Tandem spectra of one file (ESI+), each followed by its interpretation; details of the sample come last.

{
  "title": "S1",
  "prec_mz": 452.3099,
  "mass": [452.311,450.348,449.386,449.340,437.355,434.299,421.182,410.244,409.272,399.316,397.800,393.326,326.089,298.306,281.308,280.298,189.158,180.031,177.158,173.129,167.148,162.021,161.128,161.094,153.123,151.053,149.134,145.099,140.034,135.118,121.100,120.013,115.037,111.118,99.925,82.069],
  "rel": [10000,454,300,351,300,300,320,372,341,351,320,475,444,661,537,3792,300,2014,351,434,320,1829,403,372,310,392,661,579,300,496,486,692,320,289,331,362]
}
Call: Tentatively the lipid LPE O-17:1 (C22H46NO6P, [M+H]+). This scan alone may not settle the call. tR 8.2 min.
Annotated peaks: 452.311 C22H47NO6P+ (precursor) | 434.299 C22H45NO5P+ (H2O lost) | 409.272 C20H42O6P+ (C2H5N lost) | 280.298 C19H38N+ | 161.094 C11H13O+ | 151.053 C12H7+ | 145.099 C11H13+ | 140.034 C6H6NO3+ | 135.118 C10H15+ | 121.100 C9H13+ | 115.037 C5H7O3+

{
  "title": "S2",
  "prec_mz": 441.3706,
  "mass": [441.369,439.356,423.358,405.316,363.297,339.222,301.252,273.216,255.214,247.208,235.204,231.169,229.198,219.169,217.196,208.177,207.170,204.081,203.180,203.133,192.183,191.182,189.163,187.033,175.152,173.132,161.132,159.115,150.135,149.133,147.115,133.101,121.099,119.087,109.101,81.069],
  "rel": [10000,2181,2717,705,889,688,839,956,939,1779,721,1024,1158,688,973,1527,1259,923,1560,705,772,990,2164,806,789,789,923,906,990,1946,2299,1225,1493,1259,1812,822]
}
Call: Ion formula C30H49O2+; adduct and structure open. tR 8.2 min.

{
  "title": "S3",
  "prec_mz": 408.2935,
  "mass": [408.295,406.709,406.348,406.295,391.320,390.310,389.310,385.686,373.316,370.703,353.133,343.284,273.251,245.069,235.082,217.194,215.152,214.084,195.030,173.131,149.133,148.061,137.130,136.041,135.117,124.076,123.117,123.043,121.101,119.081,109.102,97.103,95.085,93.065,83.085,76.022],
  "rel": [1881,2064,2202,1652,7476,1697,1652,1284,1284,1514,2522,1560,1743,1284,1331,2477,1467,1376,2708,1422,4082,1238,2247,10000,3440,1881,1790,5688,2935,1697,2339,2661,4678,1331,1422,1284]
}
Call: Ion formula C24H42NO2S+; adduct and structure open. This scan alone may not settle the call. tR 8.2 min.

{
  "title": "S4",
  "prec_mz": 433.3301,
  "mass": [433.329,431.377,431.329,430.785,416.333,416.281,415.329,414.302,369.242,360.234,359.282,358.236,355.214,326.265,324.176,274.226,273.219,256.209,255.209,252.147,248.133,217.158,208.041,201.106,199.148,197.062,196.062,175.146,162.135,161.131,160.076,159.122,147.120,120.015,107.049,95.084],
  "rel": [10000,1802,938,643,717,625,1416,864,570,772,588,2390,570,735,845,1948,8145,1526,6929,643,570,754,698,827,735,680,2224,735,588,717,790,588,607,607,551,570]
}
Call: Best ion formula, uncertain: C27H45O4+. tR 8.3 min.
Candidates for C27H44O4 [M+H]+, with the chance of each: CC1COC(C2(O)OC3CC4C5CCC6CC(O)CCC6(C)C5CCC4(C)C3C2C)C1: 0.19 | Barbourgenin, CC1C2C(CC3C4CCC5CC(O)CCC5(C)C4CCC32C)OC12CCC(CO)CO2: 0.10 | CC1COC2(OC3CC4C5CCC6CC(O)CCC6(C)C5CCC4(C)C3C2C)C1CO: 0.10 | CC1COC2(OC3CC4C5CCC6CC(O)CCC6(C)C5CCC4(C)C3C2C)C(O)C1: 0.05 | none of these: 0.56
Annotated peaks: 433.329 C27H45O4+ (precursor) | 273.219 C19H29O+ | 255.209 C19H27+ | 217.158 C15H21O+ | 199.148 C15H19+ | 161.131 C12H17+ | 107.049 C7H7O+ | 95.084 C7H11+

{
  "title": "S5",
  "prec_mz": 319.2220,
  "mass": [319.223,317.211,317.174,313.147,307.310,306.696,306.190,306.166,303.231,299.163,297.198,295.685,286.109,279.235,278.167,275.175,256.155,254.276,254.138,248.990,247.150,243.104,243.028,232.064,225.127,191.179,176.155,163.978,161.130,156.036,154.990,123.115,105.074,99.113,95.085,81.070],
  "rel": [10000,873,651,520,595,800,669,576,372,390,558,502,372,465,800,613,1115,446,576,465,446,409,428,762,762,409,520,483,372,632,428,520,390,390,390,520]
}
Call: Ion formula C18H32NaO3+; adduct and structure open. This ion alone may not settle the call. tR 8.3 min.

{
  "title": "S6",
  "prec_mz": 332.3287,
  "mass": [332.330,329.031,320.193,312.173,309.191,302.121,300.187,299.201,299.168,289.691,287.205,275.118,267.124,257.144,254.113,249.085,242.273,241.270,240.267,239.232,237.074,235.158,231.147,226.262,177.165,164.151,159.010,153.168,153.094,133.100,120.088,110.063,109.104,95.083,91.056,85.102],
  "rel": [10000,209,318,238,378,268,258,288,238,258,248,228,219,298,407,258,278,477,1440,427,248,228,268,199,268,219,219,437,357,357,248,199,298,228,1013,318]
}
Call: Tentatively Benzyl-dimethyl-tetradecylammonium, CCCCCCCCCCCCCC[N+](C)(C)Cc1ccccc1 or a related isomer (C23H42N, [M]+). tR 8.3 min.

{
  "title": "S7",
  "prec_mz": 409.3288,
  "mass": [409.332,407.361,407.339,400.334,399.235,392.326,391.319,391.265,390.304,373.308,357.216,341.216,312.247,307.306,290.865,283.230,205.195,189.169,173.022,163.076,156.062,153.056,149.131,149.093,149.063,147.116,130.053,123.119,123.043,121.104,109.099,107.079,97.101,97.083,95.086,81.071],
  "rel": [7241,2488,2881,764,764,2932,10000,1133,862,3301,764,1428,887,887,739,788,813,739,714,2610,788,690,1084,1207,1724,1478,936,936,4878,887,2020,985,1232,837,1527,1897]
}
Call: Best ion formula, uncertain: C25H45O4+. tR 8.3 min.
Annotated peaks: 409.332 C25H45O4+ (precursor) | 391.319 C25H43O3+ (H2O lost) | 373.308 C25H41O2+ (2 H2O lost) | 205.195 C15H25+ | 163.076 C10H11O2+ | 149.131 C11H17+ | 147.116 C11H15+ | 123.043 C7H7O2+ | 97.101 C7H13+ | 95.086 C7H11+ | 81.071 C6H9+

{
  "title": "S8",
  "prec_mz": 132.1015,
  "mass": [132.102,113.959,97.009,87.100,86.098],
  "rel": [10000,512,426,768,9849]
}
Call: Ion formula C6H14NO2+; adduct and structure open. This scan alone may not settle the call. tR 8.4 min.

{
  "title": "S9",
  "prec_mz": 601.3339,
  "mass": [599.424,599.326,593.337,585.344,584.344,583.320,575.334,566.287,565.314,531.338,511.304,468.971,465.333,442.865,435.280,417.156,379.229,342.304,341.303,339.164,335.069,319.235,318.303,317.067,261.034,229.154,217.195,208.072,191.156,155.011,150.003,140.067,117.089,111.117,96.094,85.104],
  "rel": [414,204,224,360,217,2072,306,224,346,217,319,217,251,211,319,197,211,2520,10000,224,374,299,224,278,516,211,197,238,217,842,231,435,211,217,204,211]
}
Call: Likely the lipid LPI 18:0 (C27H53O12P, [M+H]+). tR 8.4 min.
Annotated peaks: 583.320 C27H52O11P+ (H2O lost) | 341.303 C21H41O3+

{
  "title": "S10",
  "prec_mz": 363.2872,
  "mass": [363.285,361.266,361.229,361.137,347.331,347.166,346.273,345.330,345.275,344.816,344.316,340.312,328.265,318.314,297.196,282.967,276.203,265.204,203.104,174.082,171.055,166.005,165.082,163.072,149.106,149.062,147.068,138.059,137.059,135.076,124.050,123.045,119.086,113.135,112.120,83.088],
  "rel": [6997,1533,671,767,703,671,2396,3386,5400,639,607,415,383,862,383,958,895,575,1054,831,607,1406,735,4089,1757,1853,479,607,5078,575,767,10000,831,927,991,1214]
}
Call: Best ion formula, uncertain: C23H39O3+. tR 8.4 min.
Candidates for C23H38O3 [M+H]+, with the chance of each: Hansfordiol E, CC(O)CCCCCCC=CCCCCCCCc1cc(O)cc(O)c1: 0.04 | 5-[(Z,11S)-11-hydroxyheptadec-8-enyl]benzene-1,3-diol, CCCCCCC(O)CC=CCCCCCCCc1cc(O)cc(O)c1: 0.04 | OCCCCCC=CCCCCCCCCCCc1cc(O)cc(O)c1 (in silico): 0.04 | 5-[(E)-10-hydroxyheptadec-12-enyl]benzene-1,3-diol, CCCCC=CCC(O)CCCCCCCCCc1cc(O)cc(O)c1: 0.03 | none of these: 0.85
Annotated peaks: 363.285 C23H39O3+ (precursor) | 345.275 C23H37O2+ (H2O lost) | 137.059 C8H9O2+ | 123.045 C7H7O2+ | 119.086 C9H11+

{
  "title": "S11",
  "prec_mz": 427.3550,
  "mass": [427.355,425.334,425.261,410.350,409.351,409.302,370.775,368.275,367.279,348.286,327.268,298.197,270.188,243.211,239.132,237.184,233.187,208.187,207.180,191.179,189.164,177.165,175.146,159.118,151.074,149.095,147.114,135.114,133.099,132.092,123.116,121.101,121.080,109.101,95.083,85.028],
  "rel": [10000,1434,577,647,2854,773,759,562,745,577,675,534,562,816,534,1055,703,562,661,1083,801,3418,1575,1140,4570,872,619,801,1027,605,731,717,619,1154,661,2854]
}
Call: Best ion formula, uncertain: C29H47O2+. tR 8.4 min.
Candidates for C29H46O2 [M+H]+, with the chance of each: CC(C)=CCCC(C)C1CCC2C3=C(CCC21C)C1(C)CCC(O)C(C)(C=O)C1CC3: 0.11 | CC1C(O)CCC2(C)C1CCC1(C)C2CC=C2C3CC(C)(C)CCC3(C=O)CCC21C: 0.07 | CC1(C)CCC2(O)CCC3(C)C(=CCC4C5(C)CCC(=O)C(C)(C)C5CCC43C)C2C1: 0.06 | none of these: 0.76
Annotated peaks: 427.355 C29H47O2+ (precursor) | 327.268 C23H35O+ | 243.211 C18H27+ | 237.184 C15H25O2+ | 233.187 C16H25O+ | 191.179 C14H23+ | 189.164 C14H21+ | 177.165 C13H21+ | 151.074 C9H11O2+ | 149.095 C10H13O+ | 123.116 C9H15+ | 121.101 C9H13+ | 109.101 C8H13+ | 85.028 C4H5O2+

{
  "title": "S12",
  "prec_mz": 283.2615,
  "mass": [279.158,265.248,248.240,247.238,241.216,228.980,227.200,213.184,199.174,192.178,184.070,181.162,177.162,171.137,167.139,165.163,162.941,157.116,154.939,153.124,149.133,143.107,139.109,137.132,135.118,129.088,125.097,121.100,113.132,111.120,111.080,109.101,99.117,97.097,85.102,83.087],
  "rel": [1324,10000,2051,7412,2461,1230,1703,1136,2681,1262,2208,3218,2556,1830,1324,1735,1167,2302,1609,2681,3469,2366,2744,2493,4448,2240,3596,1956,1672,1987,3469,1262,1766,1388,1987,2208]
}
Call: Ion formula C18H35O2+; adduct and structure open. tR 8.5 min.

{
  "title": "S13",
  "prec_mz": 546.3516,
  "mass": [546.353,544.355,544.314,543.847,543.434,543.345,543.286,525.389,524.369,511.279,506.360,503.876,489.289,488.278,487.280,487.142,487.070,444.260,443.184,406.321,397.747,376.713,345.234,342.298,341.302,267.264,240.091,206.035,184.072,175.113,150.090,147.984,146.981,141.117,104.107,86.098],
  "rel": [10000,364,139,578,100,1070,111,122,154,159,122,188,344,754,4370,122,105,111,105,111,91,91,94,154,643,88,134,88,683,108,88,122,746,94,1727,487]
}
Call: Tentatively the lipid LPC 18:0 (C26H54NO7P, [M+Na]+). tR 8.5 min.
Annotated peaks: 546.353 C26H54NNaO7P+ (precursor) | 487.280 C23H45NaO7P+ (C3H9N lost) | 341.302 C21H41O3+ | 146.981 C2H5NaO4P+ | 104.107 C5H14NO+

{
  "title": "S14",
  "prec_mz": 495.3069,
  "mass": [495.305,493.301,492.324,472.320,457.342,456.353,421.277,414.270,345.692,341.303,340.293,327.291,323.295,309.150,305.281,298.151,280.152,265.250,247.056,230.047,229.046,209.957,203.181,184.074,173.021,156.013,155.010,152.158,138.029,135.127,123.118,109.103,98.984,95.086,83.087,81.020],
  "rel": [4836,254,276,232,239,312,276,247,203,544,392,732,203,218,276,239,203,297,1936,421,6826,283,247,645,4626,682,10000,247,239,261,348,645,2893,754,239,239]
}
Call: Likely the lipid LPG O-18:2 (C24H47O8P, [M+H]+). tR 8.5 min.
Annotated peaks: 341.303 C21H41O3+ | 247.056 C6H16O8P+ | 229.046 C6H14O7P+ | 173.021 C3H10O6P+ | 155.010 C3H8O5P+ | 98.984 H4O4P+ | 95.086 C7H11+

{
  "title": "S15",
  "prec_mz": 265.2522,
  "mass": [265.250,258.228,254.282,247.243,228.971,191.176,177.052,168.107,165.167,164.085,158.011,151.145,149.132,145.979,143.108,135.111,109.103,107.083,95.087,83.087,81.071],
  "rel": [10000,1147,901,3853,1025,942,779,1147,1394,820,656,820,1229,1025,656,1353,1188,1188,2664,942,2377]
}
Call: Ion formula C18H33O+; adduct and structure open. tR 8.5 min.

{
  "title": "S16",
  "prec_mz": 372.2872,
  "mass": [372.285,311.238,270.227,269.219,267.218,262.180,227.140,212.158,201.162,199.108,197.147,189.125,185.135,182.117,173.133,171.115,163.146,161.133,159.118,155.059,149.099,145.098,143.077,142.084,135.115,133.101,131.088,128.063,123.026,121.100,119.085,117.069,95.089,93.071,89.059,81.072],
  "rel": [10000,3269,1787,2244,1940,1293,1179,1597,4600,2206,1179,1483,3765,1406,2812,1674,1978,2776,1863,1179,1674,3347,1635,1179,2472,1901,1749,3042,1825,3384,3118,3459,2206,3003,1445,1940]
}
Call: Best ion formula, uncertain: C24H38NO2+. tR 8.5 min.
Annotated peaks: 372.285 C24H38NO2+ (precursor) | 311.238 C22H31O+ (C2H7NO lost) | 262.180 C16H24NO2+ | 227.140 C16H19O+ | 201.162 C15H21+ | 182.117 C10H16NO2+ | 173.133 C13H17+ | 171.115 C13H15+ | 163.146 C12H19+ | 161.133 C12H17+ | 135.115 C10H15+ | 133.101 C10H13+ | 121.100 C9H13+ | 119.085 C9H11+ | 117.069 C9H9+ | 93.071 C7H9+

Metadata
Organism or sample type: Mus musculus
Mass spectrometer: maXis
Preparation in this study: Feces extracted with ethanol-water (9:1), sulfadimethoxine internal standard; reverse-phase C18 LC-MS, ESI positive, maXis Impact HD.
Antibiotics: none
Time: 6 months
Method: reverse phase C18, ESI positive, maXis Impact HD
Material: feces
Strain: C57Bl/6
Treatment: normal chow diet
Extract: ethanol-water (9:1)
Data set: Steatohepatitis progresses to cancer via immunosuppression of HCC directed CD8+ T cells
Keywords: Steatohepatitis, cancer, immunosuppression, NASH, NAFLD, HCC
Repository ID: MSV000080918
